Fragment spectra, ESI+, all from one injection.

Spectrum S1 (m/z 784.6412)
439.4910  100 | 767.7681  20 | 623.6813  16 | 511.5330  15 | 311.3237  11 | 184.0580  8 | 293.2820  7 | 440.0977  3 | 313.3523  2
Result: Ion formula C49H86NO6+; adduct and structure open. A better scan would help confirm this. Elutes at 65.9 min.

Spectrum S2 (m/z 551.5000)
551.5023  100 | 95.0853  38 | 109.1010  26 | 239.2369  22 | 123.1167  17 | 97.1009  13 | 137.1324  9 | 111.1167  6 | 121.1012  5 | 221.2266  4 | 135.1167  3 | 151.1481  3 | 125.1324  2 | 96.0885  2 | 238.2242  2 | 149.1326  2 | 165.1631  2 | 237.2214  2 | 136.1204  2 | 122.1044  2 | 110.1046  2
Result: Candidate ion formulas, none certain: C35H67O4+, score 0.65. Under C35H67O4+: fragment formulas: 239.2369 C16H31O+, 237.2214 C16H29O+, 221.2266 C16H29+, 165.1631 C12H21+, 151.1481 C11H19+, 149.1326 C11H17+, 137.1324 C10H17+, 135.1167 C10H15+, 125.1324 C9H17+, 123.1167 C9H15+, 121.1012 C9H13+, 111.1167 C8H15+, 109.1010 C8H13+, 97.1009 C7H13+, 95.0853 C7H11+. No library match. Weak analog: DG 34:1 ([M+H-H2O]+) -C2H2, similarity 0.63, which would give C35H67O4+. Elutes at 65.9 min.

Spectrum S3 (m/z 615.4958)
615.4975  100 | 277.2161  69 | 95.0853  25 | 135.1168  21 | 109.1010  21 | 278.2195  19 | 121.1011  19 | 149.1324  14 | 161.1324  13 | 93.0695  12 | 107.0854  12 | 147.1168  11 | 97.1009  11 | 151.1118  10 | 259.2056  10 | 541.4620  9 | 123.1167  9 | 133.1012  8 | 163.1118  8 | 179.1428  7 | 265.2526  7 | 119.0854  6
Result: Best ion formula, uncertain: C39H67O5+. Elutes at 65.9 min.
Peak formulas, by exact mass: 615.4975: precursor; 541.4620: C36H61O3+; 277.2161: C18H29O2+; 265.2526: C18H33O+; 259.2056: C18H27O+; 179.1428: C12H19O+; 163.1118: C11H15O+; 161.1324: C12H17+; 151.1118: C10H15O+; 149.1324: C11H17+; 147.1168: C11H15+; 135.1168: C10H15+; 133.1012: C10H13+; 123.1167: C9H15+; 121.1011: C9H13+; 119.0854: C9H11+; 109.1010: C8H13+; 107.0854: C8H11+; 97.1009: C7H13+; 95.0853: C7H11+; 93.0695: C7H9+

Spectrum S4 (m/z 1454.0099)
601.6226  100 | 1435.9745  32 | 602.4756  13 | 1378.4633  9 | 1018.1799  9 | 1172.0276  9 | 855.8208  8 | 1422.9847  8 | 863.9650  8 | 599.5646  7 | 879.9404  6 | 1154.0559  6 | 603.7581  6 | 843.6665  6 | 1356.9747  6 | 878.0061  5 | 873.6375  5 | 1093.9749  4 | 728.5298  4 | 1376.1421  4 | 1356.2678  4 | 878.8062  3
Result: Best ion formula, uncertain: C81H147O17P2+. This ion alone may not settle the call. Much of the strong signal is not assigned to this ion. Elutes at 66.1 min.

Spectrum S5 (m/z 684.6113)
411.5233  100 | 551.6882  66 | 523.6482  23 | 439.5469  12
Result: Best ion formula, uncertain: C41H82NO6+. Elutes at 66.1 min.

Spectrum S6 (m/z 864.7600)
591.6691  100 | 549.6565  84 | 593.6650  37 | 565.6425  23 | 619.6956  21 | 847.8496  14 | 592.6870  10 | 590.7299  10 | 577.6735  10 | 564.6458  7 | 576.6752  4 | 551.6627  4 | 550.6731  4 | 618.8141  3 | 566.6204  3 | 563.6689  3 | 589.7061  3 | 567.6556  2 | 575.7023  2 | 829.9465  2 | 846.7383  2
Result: Ion formula C53H102NO7+; adduct and structure open. A better scan would help confirm this. Elutes at 66.2 min.

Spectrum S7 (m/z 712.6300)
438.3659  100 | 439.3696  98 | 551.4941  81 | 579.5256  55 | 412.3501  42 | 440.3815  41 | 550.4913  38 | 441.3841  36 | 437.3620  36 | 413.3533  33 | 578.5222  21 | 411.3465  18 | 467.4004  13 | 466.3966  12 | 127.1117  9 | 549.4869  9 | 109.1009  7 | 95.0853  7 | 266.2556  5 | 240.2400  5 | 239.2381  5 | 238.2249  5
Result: Low-mass fragments fit 127.1117 C8H15O+, 109.1009 C8H13+, 95.0853 C7H11+. No confident formula. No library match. Elutes at 66.2 min.

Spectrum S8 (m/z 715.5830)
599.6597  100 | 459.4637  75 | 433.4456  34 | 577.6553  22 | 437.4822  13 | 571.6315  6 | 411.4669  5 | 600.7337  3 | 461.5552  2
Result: Ion formula C43H80NaO6+; adduct and structure open. A better scan would help confirm this. Elutes at 66.3 min.

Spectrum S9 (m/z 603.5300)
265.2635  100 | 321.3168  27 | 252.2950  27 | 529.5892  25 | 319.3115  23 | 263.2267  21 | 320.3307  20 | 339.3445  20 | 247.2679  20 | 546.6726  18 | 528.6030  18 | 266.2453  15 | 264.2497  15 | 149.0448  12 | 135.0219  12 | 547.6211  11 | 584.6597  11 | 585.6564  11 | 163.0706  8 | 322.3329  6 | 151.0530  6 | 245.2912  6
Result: Ion formula C39H71O4+; adduct and structure open. A better scan would help confirm this. Much of the strong signal is not assigned to this ion. Elutes at 66.3 min.

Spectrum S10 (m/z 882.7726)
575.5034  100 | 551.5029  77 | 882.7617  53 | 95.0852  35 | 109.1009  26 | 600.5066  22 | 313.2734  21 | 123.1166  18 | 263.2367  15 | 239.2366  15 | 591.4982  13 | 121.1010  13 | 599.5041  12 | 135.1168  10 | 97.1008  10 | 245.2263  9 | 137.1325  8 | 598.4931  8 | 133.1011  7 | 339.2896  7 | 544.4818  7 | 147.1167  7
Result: Best ion formula, uncertain: C53H104NO8+. Elutes at 66.4 min.
Peak formulas, by exact mass: 551.5029: C35H67O4+; 339.2896: C21H39O3+; 313.2734: C19H37O3+; 263.2367: C18H31O+; 245.2263: C18H29+; 239.2366: C16H31O+; 147.1167: C11H15+; 137.1325: C10H17+; 135.1168: C10H15+; 133.1011: C10H13+; 123.1166: C9H15+; 121.1010: C9H13+; 109.1009: C8H13+; 97.1008: C7H13+; 95.0852: C7H11+

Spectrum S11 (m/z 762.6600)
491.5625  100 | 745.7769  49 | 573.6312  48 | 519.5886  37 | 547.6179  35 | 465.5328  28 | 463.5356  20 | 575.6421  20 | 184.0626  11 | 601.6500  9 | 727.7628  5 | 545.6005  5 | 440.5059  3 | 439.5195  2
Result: Ion formula C47H88NO6+; adduct and structure open. A better scan would help confirm this. Elutes at 66.5 min.

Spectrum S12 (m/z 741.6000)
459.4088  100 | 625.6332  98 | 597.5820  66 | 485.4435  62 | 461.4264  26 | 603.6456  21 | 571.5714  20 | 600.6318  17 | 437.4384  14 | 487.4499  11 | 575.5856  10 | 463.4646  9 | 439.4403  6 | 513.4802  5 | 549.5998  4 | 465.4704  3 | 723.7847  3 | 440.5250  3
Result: Best ion formula, uncertain: C45H82NaO6+. A better scan would help confirm this. Elutes at 66.6 min.

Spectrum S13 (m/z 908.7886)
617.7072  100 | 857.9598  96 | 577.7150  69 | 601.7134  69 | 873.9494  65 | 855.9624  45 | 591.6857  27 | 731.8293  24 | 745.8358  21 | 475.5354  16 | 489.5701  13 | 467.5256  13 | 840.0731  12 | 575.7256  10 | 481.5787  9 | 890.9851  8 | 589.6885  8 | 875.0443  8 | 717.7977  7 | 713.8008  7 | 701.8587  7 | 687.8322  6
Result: Ion formula C55H106NO8+; adduct and structure open. A better scan would help confirm this. Elutes at 66.6 min.

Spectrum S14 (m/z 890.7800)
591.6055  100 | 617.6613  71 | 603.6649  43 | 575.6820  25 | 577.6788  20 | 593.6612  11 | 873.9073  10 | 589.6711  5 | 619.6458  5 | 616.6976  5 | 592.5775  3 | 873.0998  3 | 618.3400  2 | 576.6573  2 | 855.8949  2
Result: Best ion formula, uncertain: C55H104NO7+. This ion alone may not settle the call. Elutes at 66.6 min.
Peak formulas, by exact mass: 617.6613: C43H85O+; 593.6612: C41H85O+; 591.6055: C40H79O2+

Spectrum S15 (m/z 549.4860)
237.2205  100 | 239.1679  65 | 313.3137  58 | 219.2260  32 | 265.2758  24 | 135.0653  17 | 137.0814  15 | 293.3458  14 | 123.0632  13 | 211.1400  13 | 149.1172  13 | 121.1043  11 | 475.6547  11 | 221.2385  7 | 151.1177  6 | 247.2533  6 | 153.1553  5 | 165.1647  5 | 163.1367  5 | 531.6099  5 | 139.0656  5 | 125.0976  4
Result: Best ion formula, uncertain: C35H65O4+. Elutes at 66.7 min.

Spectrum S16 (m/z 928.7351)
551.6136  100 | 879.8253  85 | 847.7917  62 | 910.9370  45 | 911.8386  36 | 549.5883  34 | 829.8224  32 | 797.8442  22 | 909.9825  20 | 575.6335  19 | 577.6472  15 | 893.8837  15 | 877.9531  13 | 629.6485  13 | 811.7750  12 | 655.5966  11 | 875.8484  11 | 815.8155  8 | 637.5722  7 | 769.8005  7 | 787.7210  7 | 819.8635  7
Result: Best ion formula, uncertain: C60H98NO6+. Much of the strong signal is not assigned to this ion. Elutes at 66.7 min.

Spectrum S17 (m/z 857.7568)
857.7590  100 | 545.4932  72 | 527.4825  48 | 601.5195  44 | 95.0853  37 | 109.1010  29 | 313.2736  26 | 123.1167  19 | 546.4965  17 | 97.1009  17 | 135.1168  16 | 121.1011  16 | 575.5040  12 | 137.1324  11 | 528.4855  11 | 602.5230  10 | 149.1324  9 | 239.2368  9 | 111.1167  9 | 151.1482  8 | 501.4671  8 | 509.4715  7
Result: Likely formula C55H100O6 ([M+H]+, ion C55H101O6+). Elutes at 66.7 min.
Peak formulas, by exact mass: 857.7590: precursor; 601.5195: C39H69O4+; 575.5040: C37H67O4+; 545.4932: C36H65O3+; 527.4825: C36H63O2+; 509.4715: C36H61O+; 501.4671: C34H61O2+; 313.2736: C19H37O3+; 239.2368: C16H31O+; 151.1482: C11H19+; 149.1324: C11H17+; 137.1324: C10H17+; 135.1168: C10H15+; 123.1167: C9H15+; 121.1011: C9H13+; 111.1167: C8H15+; 109.1010: C8H13+; 97.1009: C7H13+; 95.0853: C7H11+

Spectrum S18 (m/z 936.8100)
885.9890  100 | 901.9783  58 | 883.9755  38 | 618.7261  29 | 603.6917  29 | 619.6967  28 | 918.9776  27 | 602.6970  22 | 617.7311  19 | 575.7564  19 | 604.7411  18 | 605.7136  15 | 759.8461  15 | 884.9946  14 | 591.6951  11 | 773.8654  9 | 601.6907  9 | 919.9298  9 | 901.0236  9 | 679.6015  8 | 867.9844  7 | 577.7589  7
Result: Ion formula C57H108NO8+; adduct and structure open. What was isolated is the M+2 isotope of that ion. Elutes at 66.8 min.

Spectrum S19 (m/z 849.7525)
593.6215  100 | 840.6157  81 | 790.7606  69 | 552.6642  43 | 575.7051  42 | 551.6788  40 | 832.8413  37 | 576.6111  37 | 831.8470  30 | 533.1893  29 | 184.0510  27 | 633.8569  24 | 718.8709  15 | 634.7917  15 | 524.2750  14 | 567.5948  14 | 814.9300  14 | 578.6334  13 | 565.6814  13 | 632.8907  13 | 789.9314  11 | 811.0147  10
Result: Best ion formula, uncertain: C53H101O7+. This ion alone may not settle the call. Much of the strong signal is not assigned to this ion. Elutes at 66.8 min.

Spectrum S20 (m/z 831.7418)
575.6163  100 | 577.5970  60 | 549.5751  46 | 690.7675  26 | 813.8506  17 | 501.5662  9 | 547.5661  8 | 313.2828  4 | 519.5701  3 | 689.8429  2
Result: Ion formula C53H99O6+; adduct and structure open. A better scan would help confirm this. Elutes at 66.8 min.

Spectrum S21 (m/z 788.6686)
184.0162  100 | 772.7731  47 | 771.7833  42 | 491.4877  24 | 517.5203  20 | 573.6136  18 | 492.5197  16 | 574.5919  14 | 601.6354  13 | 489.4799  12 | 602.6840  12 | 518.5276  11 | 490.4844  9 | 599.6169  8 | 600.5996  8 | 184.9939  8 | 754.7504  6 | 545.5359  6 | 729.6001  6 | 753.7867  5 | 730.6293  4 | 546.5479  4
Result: Best ion formula, uncertain: C49H90NO6+. A better scan would help confirm this. Elutes at 66.8 min.

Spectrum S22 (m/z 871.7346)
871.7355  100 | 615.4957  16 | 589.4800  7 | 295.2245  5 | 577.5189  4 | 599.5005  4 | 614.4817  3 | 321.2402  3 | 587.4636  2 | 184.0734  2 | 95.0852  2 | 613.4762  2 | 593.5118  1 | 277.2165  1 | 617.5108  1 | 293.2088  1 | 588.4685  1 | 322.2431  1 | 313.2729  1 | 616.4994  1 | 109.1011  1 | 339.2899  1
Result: Best ion formula, uncertain: C53H100NaO7+. Elutes at 66.8 min.
Peak formulas, by exact mass: 871.7355: precursor; 615.4957: C37H68NaO5+; 613.4762: C37H66NaO5+; 599.5005: C37H68NaO4+; 587.4636: C35H64NaO5+; 339.2899: C21H39O3+; 313.2729: C19H37O3+; 295.2245: C16H32NaO3+; 293.2088: C16H30NaO3+; 277.2165: C18H29O2+; 184.0734: C9H12O4+•; 109.1011: C8H13+; 95.0852: C7H11+

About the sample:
Sample origin: Papio anubis
MS platform: LTQ Orbitrap Velos (Thermo Scientific)
This injection: material: fetal cardiac tissue
Project: MetaboLights MTBLS426 - GNPS Sexual dimorphism in the fetal cardiac response to maternal nutrient restriction.
Keywords: Papio anubis
